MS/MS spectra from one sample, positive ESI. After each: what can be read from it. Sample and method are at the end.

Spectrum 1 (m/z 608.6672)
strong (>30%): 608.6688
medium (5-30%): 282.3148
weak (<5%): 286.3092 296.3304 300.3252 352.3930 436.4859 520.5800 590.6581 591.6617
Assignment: Best ion formula, uncertain: C41H86NO+. This scan alone may not settle the call. Retention time: 74.4 min.
Annotated peaks: 608.6688: C41H86NO+ precursor; 590.6581: C41H84N+ loss of H2O; 520.5800: C36H74N+ loss of C5H12O; 436.4859: C30H62N+ loss of C11H24O; 352.3930: C24H50N+; 300.3252: C19H42NO+; 296.3304: C20H42N+; 286.3092: C18H40NO+; 282.3148: C19H40N+

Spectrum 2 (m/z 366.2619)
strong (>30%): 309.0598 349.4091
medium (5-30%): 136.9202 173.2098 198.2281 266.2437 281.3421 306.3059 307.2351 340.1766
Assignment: Best ion formula, uncertain: C21H36NO4+. This scan alone may not settle the call. Some main peaks are unassigned, so the spectrum may be mixed. Retention time: 77.2 min.

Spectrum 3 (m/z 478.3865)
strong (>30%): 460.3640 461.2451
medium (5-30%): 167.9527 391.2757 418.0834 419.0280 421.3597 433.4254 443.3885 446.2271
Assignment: Best ion formula, uncertain: C29H52NO4+. This scan alone may not settle the call. Some main peaks are unassigned, so the spectrum may be mixed. Retention time: 77.5 min.

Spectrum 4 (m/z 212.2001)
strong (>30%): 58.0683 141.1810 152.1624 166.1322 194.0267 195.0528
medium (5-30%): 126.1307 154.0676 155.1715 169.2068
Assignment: Best ion formula, uncertain: C13H26NO+. This scan alone may not settle the call. Some main peaks are unassigned, so the spectrum may be mixed. Retention time: 78.4 min.

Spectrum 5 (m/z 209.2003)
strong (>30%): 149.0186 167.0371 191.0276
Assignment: Ion formula C13H25N2+; adduct and structure open. This scan alone may not settle the call. Some main peaks are unassigned, so the spectrum may be mixed. Retention time: 76.6 min.

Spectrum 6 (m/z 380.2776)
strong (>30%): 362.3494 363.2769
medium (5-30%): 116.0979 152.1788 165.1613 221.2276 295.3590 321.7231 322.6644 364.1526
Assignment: Best ion formula, uncertain: C22H38NO4+. Retention time: 77.1 min.

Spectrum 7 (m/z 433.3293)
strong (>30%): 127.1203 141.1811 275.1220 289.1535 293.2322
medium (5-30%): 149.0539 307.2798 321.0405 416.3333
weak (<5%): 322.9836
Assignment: Best ion formula, uncertain: C27H45O4+. This scan alone may not settle the call. Some main peaks are unassigned, so the spectrum may be mixed. Retention time: 77.1 min.

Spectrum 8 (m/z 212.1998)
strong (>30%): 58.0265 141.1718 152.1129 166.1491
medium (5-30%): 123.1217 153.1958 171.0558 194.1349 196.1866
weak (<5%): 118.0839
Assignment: Best ion formula, uncertain: C13H26NO+. This scan alone may not settle the call. Some main peaks are unassigned, so the spectrum may be mixed. Retention time: 77.4 min.

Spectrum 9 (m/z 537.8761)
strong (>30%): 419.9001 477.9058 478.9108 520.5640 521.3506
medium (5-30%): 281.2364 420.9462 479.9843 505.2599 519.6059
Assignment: Likely inorganic or metal-containing ion. This scan alone may not settle the call. Retention time: 78.8 min.

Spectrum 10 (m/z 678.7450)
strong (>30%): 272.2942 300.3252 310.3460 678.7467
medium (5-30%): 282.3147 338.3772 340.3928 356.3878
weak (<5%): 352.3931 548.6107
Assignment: Formula candidates: C46H96NO+ 0.58. Assuming C46H96NO+: fragment formulas: 356.3878 C23H50NO+, 352.3931 C24H50N+, 340.3928 C23H50N+, 338.3772 C23H48N+, 310.3460 C21H44N+, 300.3252 C19H42NO+, 282.3147 C19H40N+, 272.2942 C17H38NO+. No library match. Retention time: 75.7 min.

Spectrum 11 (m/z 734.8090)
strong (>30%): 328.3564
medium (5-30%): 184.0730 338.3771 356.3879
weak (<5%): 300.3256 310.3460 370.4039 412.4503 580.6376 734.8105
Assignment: Formula candidates: C50H104NO+ 0.51. The first would be C50H100O as [M+NH4]+. Assuming C50H104NO+: fragments: 580.6376 C39H82NO+, 356.3879 C23H50NO+, 338.3771 C23H48N+, 328.3564 C21H46NO+. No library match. Retention time: 77.0 min.

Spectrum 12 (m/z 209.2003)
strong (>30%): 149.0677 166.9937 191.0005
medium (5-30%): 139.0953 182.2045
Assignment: Ion formula C13H25N2+; adduct and structure open. This scan alone may not settle the call. Some main peaks are unassigned, so the spectrum may be mixed. Retention time: 77.6 min.

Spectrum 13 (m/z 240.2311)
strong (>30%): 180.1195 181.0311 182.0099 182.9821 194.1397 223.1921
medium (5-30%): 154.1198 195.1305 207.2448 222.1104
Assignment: Best ion formula, uncertain: C15H30NO+. Some main peaks are unassigned, so the spectrum may be mixed. Retention time: 78.7 min.

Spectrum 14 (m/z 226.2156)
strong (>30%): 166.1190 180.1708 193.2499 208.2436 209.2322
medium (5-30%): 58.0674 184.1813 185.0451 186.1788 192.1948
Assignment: Best ion formula, uncertain: C14H28NO+. This ion alone may not settle the call. Some main peaks are unassigned, so the spectrum may be mixed. Retention time: 77.5 min.

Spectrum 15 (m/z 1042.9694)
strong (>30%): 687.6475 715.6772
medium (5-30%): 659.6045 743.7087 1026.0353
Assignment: Best ion formula, uncertain: C67H128NO6+. Retention time: 74.8 min.
Annotated peaks: 743.7087: C46H95O6+; 715.6772: C44H91O6+; 687.6475: C42H87O6+

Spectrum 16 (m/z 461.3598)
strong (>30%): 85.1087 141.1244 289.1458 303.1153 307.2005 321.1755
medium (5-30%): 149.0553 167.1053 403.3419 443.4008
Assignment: Best ion formula, uncertain: C29H49O4+. This ion alone may not settle the call. Some main peaks are unassigned, so the spectrum may be mixed. Retention time: 77.1 min.

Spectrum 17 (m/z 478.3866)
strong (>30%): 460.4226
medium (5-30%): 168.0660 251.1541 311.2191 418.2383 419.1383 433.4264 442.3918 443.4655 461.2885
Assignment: Best ion formula, uncertain: C29H52NO4+. This scan alone may not settle the call. Retention time: 75.4 min.

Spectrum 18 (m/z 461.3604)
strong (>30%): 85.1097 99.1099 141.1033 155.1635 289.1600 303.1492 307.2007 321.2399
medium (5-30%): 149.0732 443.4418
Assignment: Best ion formula, uncertain: C29H49O4+. This ion alone may not settle the call. Some main peaks are unassigned, so the spectrum may be mixed. Retention time: 79.2 min.

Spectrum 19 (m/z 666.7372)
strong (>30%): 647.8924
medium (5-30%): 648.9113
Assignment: Likely inorganic or metal-containing ion. This scan alone may not settle the call. Retention time: 75.3 min.

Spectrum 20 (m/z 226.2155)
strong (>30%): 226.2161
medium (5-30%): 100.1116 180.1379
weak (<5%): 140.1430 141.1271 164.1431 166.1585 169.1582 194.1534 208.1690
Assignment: Best ion formula, uncertain: C14H28NO+. Retention time: 78.5 min.
Annotated peaks: 226.2161: C14H28NO+ precursor; 169.1582: C11H21O+ loss of C3H7N; 166.1585: C11H20N+ loss of C3H8O; 164.1431: C11H18N+ loss of C3H10O; 141.1271: C9H17O+ loss of C5H11N; 140.1430: C9H18N+ loss of C5H10O; 100.1116: C6H14N+ loss of C8H14O

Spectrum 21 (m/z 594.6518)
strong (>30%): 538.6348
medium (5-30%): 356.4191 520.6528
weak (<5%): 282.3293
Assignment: Best ion formula, uncertain: C40H84NO+. This scan alone may not settle the call. Some main peaks are unassigned, so the spectrum may be mixed. Retention time: 75.1 min.

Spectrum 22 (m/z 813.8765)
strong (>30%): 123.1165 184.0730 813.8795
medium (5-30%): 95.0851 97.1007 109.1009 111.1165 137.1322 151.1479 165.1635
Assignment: Low-mass fragments fit 165.1635 C12H21+, 151.1479 C11H19+, 137.1322 C10H17+, 123.1165 C9H15+, 111.1165 C8H15+, 109.1009 C8H13+, 97.1007 C7H13+, 95.0851 C7H11+. No confident formula. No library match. Retention time: 74.7 min.

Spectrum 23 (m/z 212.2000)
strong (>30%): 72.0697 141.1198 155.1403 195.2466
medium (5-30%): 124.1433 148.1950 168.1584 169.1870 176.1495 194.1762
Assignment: Best ion formula, uncertain: C13H26NO+. Some main peaks are unassigned, so the spectrum may be mixed. Retention time: 76.0 min.

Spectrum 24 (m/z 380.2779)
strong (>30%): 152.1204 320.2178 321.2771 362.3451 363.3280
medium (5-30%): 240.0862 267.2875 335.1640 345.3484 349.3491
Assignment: Best ion formula, uncertain: C22H38NO4+. Some main peaks are unassigned, so the spectrum may be mixed. Retention time: 78.1 min.

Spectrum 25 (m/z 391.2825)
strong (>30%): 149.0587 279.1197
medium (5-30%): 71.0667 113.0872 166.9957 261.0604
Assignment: Best ion formula, uncertain: C24H39O4+. Some main peaks are unassigned, so the spectrum may be mixed. Retention time: 78.3 min.

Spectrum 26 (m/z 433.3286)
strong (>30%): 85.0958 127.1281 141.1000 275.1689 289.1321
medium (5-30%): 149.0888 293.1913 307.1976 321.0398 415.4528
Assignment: Best ion formula, uncertain: C27H45O4+. This scan alone may not settle the call. Some main peaks are unassigned, so the spectrum may be mixed. Retention time: 78.2 min.

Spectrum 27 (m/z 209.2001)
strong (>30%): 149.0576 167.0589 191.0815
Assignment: Ion formula C13H25N2+; adduct and structure open. This scan alone may not settle the call. Some main peaks are unassigned, so the spectrum may be mixed. Retention time: 75.4 min.

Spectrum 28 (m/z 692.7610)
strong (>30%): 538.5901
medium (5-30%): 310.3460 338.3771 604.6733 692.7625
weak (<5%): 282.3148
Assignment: Likely inorganic or metal-containing ion. This scan alone may not settle the call. Retention time: 77.7 min.

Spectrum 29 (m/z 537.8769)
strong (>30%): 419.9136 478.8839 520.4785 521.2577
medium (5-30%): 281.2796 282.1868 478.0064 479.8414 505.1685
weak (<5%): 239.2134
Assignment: Likely inorganic or metal-containing ion. This scan alone may not settle the call. Retention time: 77.8 min.

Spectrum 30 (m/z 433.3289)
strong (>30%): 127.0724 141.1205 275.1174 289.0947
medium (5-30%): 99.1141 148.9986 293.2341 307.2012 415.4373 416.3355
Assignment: Best ion formula, uncertain: C27H45O4+. This scan alone may not settle the call. Some main peaks are unassigned, so the spectrum may be mixed. Retention time: 79.2 min.

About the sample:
Organism or sample type: Homo sapiens
Instrument: LTQ Orbitrap Velos
Method: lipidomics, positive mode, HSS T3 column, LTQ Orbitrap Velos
Treatment: mock infection
Extract: MPLEx chloroform phase (lipids)
Material: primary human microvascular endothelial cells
Time: 12 h
Study: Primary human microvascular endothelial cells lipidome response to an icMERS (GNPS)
